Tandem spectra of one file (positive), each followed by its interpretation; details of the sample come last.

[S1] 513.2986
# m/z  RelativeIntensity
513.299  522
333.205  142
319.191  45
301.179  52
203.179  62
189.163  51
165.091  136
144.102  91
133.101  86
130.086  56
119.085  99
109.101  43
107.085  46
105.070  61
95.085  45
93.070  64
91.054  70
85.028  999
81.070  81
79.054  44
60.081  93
Formula candidates: C26H45N2O6S+, score 0.61. Assuming C26H45N2O6S+: peaks explained: 333.205 C20H29O4+, 319.191 C19H27O4+, 301.179 C19H25O3+, 203.179 C15H23+, 189.163 C14H21+, 165.091 C10H13O2+, 144.102 C7H14NO2+, 133.101 C10H13+, 130.086 C6H12NO2+, 119.085 C9H11+, 109.101 C8H13+, 107.085 C8H11+, 105.070 C8H9+, 95.085 C7H11+, 93.070 C7H9+, 91.054 C7H7+, 85.028 C4H5O2+, 81.070 C6H9+, 79.054 C6H7+, 60.081 C3H10N+. RT = 4.2 min

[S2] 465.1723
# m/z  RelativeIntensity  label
290.143  62
289.140  999  C15H22NaO4+
211.133  202  C12H19O3+
147.117  48  C11H15+
123.117  144  C9H15+
95.085  51  C7H11+
81.070  47  C6H9+
61.040  226
Ion C21H30NaO10+, likely [M+Na]+ of C21H30O10; structure open. RT = 4.3 min

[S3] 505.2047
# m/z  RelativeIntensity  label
505.203  348  C24H34NaO10+ precursor
447.343  56
329.230  307
329.173  999  C18H26NaO4+
295.225  61
293.212  61  C18H29O3+
287.126  443  C17H19O4+
277.216  211  C18H29O2+
275.201  92  C18H27O2+
275.018  131  C13H7O7+
269.175  99  C15H25O4+
269.118  193  C17H17O3+
263.116  103
251.164  63  C15H23O3+
245.106  272
233.153  350  C15H21O2+
233.008  172
227.096  56
215.143  58  C15H19O+
205.013  169
187.003  140
163.115  61
162.112  236
145.101  120  C11H13+
133.101  105  C10H13+
123.117  56  C9H15+
121.065  52  C8H9O+
119.086  102  C9H11+
114.066  104
109.101  106  C8H13+
99.080  53  C6H11O+
95.085  147  C7H11+
93.070  59  C7H9+
85.028  209  C4H5O2+
81.070  131  C6H9+
61.040  227
Ion C24H34NaO10+, likely [M+Na]+ of C24H34O10; structure open. This scan alone may not settle the call. RT = 4.3 min

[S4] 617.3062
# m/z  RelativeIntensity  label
442.279  99
441.274  564  C26H37N2O4+
424.269  52
423.264  999  C26H35N2O3+
406.257  81
405.255  625  C26H33N2O2+
387.245  42
198.083  196
197.081  551  C10H13O4+
175.086  86  C10H11N2O+
161.071  134  C9H9N2O+
85.028  107  C4H5O2+
Best ion formula, uncertain: C32H45N2O10+. RT = 4.3 min

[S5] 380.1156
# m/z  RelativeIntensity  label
380.116  243  C18H22NO6S+ precursor
321.168  59
300.158  741  C18H22NO3+ loss of SO3
216.074  55
215.070  990  C13H11O3+
198.084  68
197.081  461  C10H13O4+
197.060  195  C13H9O2+
187.075  240  C12H11O2+
173.060  105  C11H9O2+
169.065  501  C12H9O+
164.107  110  C10H14NO+
149.060  80  C9H9O2+
141.069  124  C11H9+
114.066  187
112.076  999  C6H10NO+
86.096  341  C5H12N+
84.081  140  C5H10N+
81.070  86  C6H9+
69.070  213  C5H9+
Ion C18H22NO6S+, likely [M+H]+ of C18H21NO6S; structure open. RT = 4.3 min.
Possible structures for C18H21NO6S [M+H]+ (probability): O=C(C=CC=CC=Cc1ccc(OS(=O)(=O)O)c(O)c1)N1CCCCC1 (in silico): 0.05; O=C(C=CC=CC=Cc1ccc(O)c(OS(=O)(=O)O)c1)N1CCCCC1 (in silico): 0.05; something else: 0.90

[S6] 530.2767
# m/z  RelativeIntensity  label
414.300  265
339.268  127  C24H35O+
321.257  76  C24H33+
320.192  56
319.190  709  C19H27O4+
302.182  52
301.214  54
301.179  549  C19H25O3+
291.159  60  C17H23O4+
283.240  82
283.169  290  C19H23O2+
273.149  68  C17H21O3+
215.179  70  C16H23+
205.122  59  C13H17O2+
203.106  229  C13H15O2+
189.091  68  C12H13O2+
177.091  94  C11H13O2+
166.095  50
165.091  999  C10H13O2+
162.112  80  C7H16NO3+
161.132  58  C12H17+
159.117  56  C12H15+
149.096  131  C10H13O+
147.117  68  C11H15+
135.117  93  C10H15+
133.101  53  C10H13+
125.096  86  C8H13O+
121.101  83  C9H13+
114.066  54
109.101  77  C8H13+
107.085  77  C8H11+
95.086  60  C7H11+
93.070  75  C7H9+
85.029  82  C4H5O2+
81.070  62  C6H9+
76.039  156  C2H6NO2+
Ion C26H44NO8S+, likely [M+H]+ of C26H43NO8S; structure open. RT = 4.3 min

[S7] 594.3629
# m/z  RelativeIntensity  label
373.272  51  C24H37O3+
355.263  214  C24H35O2+
339.268  116  C24H35O+
321.256  92  C24H33+
281.225  225  C21H29+
213.163  97  C16H21+
204.086  841  C8H14NO5+
186.076  412  C8H12NO4+
168.065  400  C8H10NO3+
161.132  51  C12H17+
159.116  83  C12H15+
147.116  91  C11H15+
145.101  93  C11H13+
144.065  215  C6H10NO3+
138.055  999  C7H8NO2+
133.101  93  C10H13+
126.055  439  C6H8NO2+
121.101  52  C9H13+
119.085  80  C9H11+
107.085  96  C8H11+
105.070  44  C8H9+
95.085  79  C7H11+
93.070  54  C7H9+
84.044  90  C4H6NO+
81.070  104  C6H9+
[M+H]+ of C32H51NO9; a weak lead is CC(=O)NC1C(OC2C=C3CC(O)CCC3(C)C3CCC4(C)C(C(C)CCC(=O)O)CCC4C23)OC(CO)C(O)C1O or something close to it. RT = 4.3 min.
Possible structures (probability): CC(=O)NC1C(OC2C=C3CC(O)CCC3(C)C3CCC4(C)C(C(C)CCC(=O)O)CCC4C23)OC(CO)C(O)C1O as [M+H]+: 0.34; CC(=O)NC1C(OC2CCC3(C)C(C2)C(O)C(O)C2C4CCC(C(C)CCC(=O)O)C4(C)CCC23)OC(CO)C(O)C1O as [M+H-H2O]+: 0.08; something else: 0.58

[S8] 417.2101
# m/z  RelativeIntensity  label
417.210  124  C20H33O9+ precursor
241.180  100  C14H25O3+
223.169  761  C14H23O2+
205.159  548  C14H21O+
187.148  557  C14H19+
177.164  999  C13H21+
167.107  88  C10H15O2+
163.148  404  C12H19+
153.091  148  C9H13O2+
149.096  155  C10H13O+
145.101  176  C11H13+
135.117  340  C10H15+
135.080  177  C9H11O+
133.101  102  C10H13+
131.085  162  C10H11+
123.117  95  C9H15+
121.101  931  C9H13+
119.085  148  C9H11+
115.039  126  C5H7O3+
113.060  113  C6H9O2+
111.044  93  C6H7O2+
109.101  314  C8H13+
107.085  385  C8H11+
105.070  92  C8H9+
101.060  94  C5H9O2+
97.101  98  C7H13+
97.065  92  C6H9O+
95.085  544  C7H11+
93.070  491  C7H9+
91.054  90  C7H7+
87.044  129  C4H7O2+
81.070  410  C6H9+
79.054  190  C6H7+
69.070  183  C5H9+
67.054  241  C5H7+
55.055  115  C4H7+
Best ion formula, uncertain: C20H33O9+. RT = 4.3 min

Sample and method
Sample origin: Homo sapiens
Mass spectrometer: Q Exactive
Study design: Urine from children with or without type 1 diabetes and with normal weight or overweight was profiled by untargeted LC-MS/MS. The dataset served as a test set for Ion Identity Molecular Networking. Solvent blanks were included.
Sample metadata: material: urine; method: C18 RP-UHPLC, positive mode, Q Exactive; clinical group: type 1 diabetes, overweight
Study: IIN - Seed Urine Data
